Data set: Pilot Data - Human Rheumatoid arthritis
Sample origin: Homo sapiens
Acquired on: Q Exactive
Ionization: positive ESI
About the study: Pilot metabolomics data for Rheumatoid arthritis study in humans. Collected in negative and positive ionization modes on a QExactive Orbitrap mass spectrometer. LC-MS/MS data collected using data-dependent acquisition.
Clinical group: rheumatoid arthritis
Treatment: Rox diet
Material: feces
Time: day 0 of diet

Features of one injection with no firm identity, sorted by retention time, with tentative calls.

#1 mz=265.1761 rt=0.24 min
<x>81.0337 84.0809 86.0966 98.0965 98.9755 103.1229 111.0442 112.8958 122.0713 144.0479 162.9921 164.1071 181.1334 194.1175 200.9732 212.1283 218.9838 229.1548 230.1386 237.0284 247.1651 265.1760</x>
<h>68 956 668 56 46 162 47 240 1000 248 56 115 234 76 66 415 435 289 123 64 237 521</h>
<annotation>"C5H5O+ (C6H20N2O4 lost)" "C5H10N+ (C6H15NO5 lost)" "C5H12N+ (C6H13NO5 lost)" "C6H12N+ (C5H13NO5 lost)" "" "C5H15N2+ (C6H10O5 lost)" "C6H7O2+ (C5H18N2O3 lost)" "" "" "" "" "C10H14NO+ (CH11NO4 lost)" "C10H17N2O+ (CH8O4 lost)" "C11H16NO2+ (H9NO3 lost)" "" "C11H18NO3+ (2 H2O + NH3 lost)" "" "C11H21N2O3+ (2 H2O lost)" "C11H20NO4+ (H2O + NH3 lost)" "" "C11H23N2O4+ (H2O lost)" "precursor"</annotation>
Call: Likely formula C11H24N2O5 ([M+H]+, ion C11H25N2O5+). Estimated probability 0.73.
Ranked candidates for C11H24N2O5 [M+H]+: NCCCCCNCC(=O)C(O)C(O)C(O)CO (in silico), p=17% | not listed, p=83%

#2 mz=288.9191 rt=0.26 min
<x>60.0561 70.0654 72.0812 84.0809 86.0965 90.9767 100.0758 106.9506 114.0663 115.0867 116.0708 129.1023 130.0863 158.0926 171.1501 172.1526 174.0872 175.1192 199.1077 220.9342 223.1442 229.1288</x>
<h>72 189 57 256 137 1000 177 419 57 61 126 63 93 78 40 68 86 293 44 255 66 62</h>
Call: Small ions: 86.0965 C5H12N+, 84.0809 C5H10N+, 72.0812 C4H10N+, 70.0654 C4H8N+.

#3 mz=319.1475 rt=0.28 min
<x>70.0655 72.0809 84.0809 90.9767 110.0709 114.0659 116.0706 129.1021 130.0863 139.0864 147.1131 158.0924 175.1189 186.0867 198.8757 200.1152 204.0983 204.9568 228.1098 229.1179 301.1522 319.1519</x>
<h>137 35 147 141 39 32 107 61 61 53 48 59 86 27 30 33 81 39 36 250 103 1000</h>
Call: Small ions: 158.0924 C6H12N3O2+, 147.1131 C6H15N2O2+, 139.0864 C7H11N2O+, 130.0863 C6H12NO2+, 129.1021 C6H13N2O+, 116.0706 C5H10NO2+, 114.0659 C4H8N3O+, 110.0709 C5H8N3+, 84.0809 C5H10N+, 72.0809 C4H10N+, 70.0655 C4H8N+.

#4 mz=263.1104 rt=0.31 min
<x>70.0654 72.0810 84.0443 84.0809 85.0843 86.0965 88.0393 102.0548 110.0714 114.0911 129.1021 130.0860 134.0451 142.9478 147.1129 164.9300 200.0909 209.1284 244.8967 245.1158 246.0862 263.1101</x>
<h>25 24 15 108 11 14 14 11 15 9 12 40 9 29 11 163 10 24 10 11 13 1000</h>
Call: Small ions: 147.1129 C6H15N2O2+, 130.0860 C6H12NO2+, 129.1021 C6H13N2O+, 114.0911 C6H12NO+, 110.0714 C5H8N3+, 102.0548 C4H8NO2+, 88.0393 C3H6NO2+, 86.0965 C5H12N+, 84.0809 C5H10N+, 84.0443 C4H6NO+, 72.0810 C4H10N+, 70.0654 C4H8N+.

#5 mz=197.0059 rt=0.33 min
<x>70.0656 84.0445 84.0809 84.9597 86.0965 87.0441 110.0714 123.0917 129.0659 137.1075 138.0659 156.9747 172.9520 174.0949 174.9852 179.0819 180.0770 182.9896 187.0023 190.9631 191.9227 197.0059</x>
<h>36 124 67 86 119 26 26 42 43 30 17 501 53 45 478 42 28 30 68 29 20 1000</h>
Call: Unassigned.

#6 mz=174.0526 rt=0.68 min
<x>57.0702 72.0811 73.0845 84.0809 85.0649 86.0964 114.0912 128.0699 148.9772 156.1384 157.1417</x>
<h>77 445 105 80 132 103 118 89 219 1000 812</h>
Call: Not annotated.

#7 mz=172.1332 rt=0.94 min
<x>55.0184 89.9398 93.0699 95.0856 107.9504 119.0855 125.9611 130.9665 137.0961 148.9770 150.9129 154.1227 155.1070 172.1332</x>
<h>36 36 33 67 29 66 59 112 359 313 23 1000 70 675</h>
<annotation>"" "" "" "C7H11+ (C2H7NO2 lost)" "" "C9H11+ (2 H2O + NH3 lost)" "" "" "C9H13O+ (H2O + NH3 lost)" "" "" "C9H16NO+ (H2O lost)" "C9H15O2+ (NH3 lost)" "precursor"</annotation>
Call: [M+H]+ of C9H17NO2; a weak lead is gabapentin, NCC1(CC(=O)O)CCCCC1 or something close to it. Class: Carboxylic acids and derivatives. Estimated probability 0.67.
Ranked candidates for C9H17NO2 [M+H]+: gabapentin, NCC1(CC(=O)O)CCCCC1, p=39% | not listed, p=61%

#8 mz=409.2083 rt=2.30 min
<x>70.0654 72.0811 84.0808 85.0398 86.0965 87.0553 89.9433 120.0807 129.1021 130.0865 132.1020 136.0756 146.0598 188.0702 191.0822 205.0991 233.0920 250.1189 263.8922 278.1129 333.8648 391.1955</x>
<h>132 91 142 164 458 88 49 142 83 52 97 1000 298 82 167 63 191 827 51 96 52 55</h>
<annotation>"C4H8N+" "C4H10N+" "C5H10N+" "C3H5N2O+" "C5H12N+" "C3H7N2O+" "" "C8H10N+" "C6H13N2O+" "C6H12NO2+" "C6H14NO2+" "C8H10NO+" "C9H8NO+" "C11H10NO2+" "C10H11N2O2+" "" "C12H13N2O3+ (C7H16N2O3 lost)" "C12H16N3O3+ (C7H13NO3 lost)" "" "C13H16N3O4+ (C6H13NO2 lost)" "" ""</annotation>
Call: Likely formula C19H28N4O6 ([M+H]+, ion C19H29N4O6+). Class: Polypeptides. Estimated probability 0.98.
Ranked candidates for C19H28N4O6 [M+H]+: Asn-Tyr-Ile, CCC(C)C(NC(=O)C(Cc1ccc(O)cc1)NC(=O)C(N)CC(N)=O)C(=O)O, p=10% | Asn-Tyr-Leu, CC(C)CC(NC(=O)C(Cc1ccc(O)cc1)NC(=O)C(N)CC(N)=O)C(=O)O, p=7% | not listed, p=83%

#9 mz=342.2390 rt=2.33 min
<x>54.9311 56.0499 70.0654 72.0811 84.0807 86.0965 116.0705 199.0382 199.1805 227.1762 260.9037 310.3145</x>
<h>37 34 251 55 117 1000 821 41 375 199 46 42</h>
<annotation>"" "" "C4H8N+" "C4H10N+" "C5H10N+" "C5H12N+" "C5H10NO2+" "" "C11H23N2O+ (C6H9NO3 lost)" "C12H23N2O2+ (C5H9NO2 lost)" "" ""</annotation>
Call: [M+H]+ of C17H31N3O4; a weak lead is Ile-Ile-Pro, CCC(C)C(N)C(=O)NC(C(=O)N1CCCC1C(=O)O)C(C)CC or something close to it. Estimated probability 0.53.
Ranked candidates for C17H31N3O4 [M+H]+: Ile-Ile-Pro, CCC(C)C(N)C(=O)NC(C(=O)N1CCCC1C(=O)O)C(C)CC, p=25% | Ile-Leu-Pro, CCC(C)C(N)C(=O)NC(CC(C)C)C(=O)N1CCCC1C(=O)O, p=8% | Leu-Ile-Pro, CCC(C)C(NC(=O)C(N)CC(C)C)C(=O)N1CCCC1C(=O)O, p=5% | Leu-Leu-Pro, CC(C)CC(N)C(=O)NC(CC(C)C)C(=O)N1CCCC1C(=O)O, p=5% | not listed, p=57%

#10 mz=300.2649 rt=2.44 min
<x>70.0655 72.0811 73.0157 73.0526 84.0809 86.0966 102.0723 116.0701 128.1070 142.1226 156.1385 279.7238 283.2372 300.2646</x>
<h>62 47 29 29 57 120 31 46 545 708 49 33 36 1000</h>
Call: Candidate ion formulas, none certain: C16H34N3O2+ (91% of fragment height). If right, neutral C16H33N3O2, [M+H]+. If C16H34N3O2+: peaks explained: 283.2372 C16H31N2O2+, 156.1385 C9H18NO+, 142.1226 C8H16NO+, 128.1070 C7H14NO+, 116.0701 C5H10NO2+, 86.0966 C5H12N+, 84.0809 C5H10N+, 72.0811 C4H10N+, 70.0655 C4H8N+.

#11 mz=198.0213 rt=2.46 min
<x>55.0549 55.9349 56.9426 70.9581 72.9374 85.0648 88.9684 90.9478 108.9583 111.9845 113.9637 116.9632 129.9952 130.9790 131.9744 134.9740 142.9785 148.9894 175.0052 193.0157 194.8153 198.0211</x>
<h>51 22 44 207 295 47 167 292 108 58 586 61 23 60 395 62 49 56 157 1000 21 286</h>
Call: Likely inorganic or metal-containing ion. Estimated probability 0.80.

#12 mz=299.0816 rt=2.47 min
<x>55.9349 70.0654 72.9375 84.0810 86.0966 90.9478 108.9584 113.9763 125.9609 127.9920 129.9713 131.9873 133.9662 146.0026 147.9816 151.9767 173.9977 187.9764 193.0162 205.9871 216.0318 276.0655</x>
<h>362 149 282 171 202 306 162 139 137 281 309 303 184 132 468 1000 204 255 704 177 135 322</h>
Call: Small ions: 86.0966 C5H12N+, 84.0810 C5H10N+, 70.0654 C4H8N+.

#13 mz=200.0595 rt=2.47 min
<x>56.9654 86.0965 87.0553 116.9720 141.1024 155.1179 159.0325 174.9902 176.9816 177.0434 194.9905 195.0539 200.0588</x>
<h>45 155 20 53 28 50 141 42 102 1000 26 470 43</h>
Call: Likely metal adduct ion. Estimated probability 0.64.

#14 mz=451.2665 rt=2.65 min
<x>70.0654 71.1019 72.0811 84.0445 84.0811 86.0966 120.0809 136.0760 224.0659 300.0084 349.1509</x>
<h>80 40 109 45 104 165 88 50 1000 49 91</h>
<annotation>"C4H8N+" "" "C4H10N+" "C4H6NO+" "C5H10N+" "C5H12N+" "C8H10N+" "C8H10NO+" "C9H10N3O4+" "" "C16H21N4O5+ (C5H14N2 lost)"</annotation>
Call: Tentative composition C21H35N6O5+. This spectrum alone may not be enough to confirm it. Estimated probability 0.69.

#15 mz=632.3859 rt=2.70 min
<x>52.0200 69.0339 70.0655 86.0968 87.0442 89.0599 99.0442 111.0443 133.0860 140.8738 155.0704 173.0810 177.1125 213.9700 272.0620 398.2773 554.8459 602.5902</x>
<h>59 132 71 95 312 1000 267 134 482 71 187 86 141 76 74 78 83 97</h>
<annotation>"" "C4H5O+" "" "" "C4H7O2+" "C4H9O2+" "C5H7O2+" "C6H7O2+" "C6H13O3+" "" "C8H11O3+" "C8H13O4+" "C8H17O4+" "" "" "" "" ""</annotation>
Call: Tentative composition C28H58NO14+. Estimated probability 0.59.
